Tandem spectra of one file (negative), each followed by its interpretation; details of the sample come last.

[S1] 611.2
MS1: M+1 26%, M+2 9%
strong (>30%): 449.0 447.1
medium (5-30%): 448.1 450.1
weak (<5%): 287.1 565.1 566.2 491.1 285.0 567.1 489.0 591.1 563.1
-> Best ion formula, uncertain: C27H31O16-. The call may need more than this one scan. Confidence 0.69. RT = 22.0 min Energy setting: 35.

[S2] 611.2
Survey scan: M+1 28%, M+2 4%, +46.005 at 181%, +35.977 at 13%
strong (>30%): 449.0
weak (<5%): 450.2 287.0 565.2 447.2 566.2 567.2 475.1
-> Best ion formula, uncertain: C27H31O16-. The call may need more than this one scan. RT = 24.6 min Energy setting: 35.

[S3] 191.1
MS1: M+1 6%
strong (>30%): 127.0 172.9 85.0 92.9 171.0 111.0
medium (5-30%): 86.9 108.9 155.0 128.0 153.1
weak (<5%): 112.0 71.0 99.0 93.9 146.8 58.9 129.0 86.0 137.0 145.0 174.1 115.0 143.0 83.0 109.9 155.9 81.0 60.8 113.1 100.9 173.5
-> Best ion formula, uncertain: C7H11O6-. The call may need more than this one scan. RT = 6.1 min Energy setting: 35.

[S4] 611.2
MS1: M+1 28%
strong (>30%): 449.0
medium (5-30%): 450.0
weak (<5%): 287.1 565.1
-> Best ion formula, uncertain: C27H31O16-. The call may need more than this one scan. RT = 22.9 min Energy setting: 35.

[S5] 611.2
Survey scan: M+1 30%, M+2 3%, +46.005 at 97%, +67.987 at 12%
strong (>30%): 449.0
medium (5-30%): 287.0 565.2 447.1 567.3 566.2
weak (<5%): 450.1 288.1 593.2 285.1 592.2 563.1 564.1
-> Best ion formula, uncertain: C27H31O16-. The call may need more than this one scan. Confidence 0.75. RT = 23.9 min Energy setting: 35.

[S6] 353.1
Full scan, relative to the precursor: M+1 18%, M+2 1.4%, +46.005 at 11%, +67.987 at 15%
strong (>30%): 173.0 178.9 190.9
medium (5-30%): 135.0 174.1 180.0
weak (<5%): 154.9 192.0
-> Best ion formula, uncertain: C16H17O9-. The call may need more than this one scan. RT = 20.1 min Energy setting: 35.

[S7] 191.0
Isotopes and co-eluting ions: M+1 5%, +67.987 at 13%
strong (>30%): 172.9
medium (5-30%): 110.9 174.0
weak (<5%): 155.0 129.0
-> Best ion formula, uncertain: C6H7O7-. The call may need more than this one scan. RT = 8.2 min Energy setting: 35.

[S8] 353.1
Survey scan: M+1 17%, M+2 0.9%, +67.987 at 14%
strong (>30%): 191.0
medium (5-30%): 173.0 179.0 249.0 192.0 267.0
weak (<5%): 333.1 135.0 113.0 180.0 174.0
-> Best ion formula, uncertain: C16H17O9-. The call may need more than this one scan. RT = 19.4 min Energy setting: 35.

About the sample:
Mass spectrometer: Thermo Scientific LTQ FT
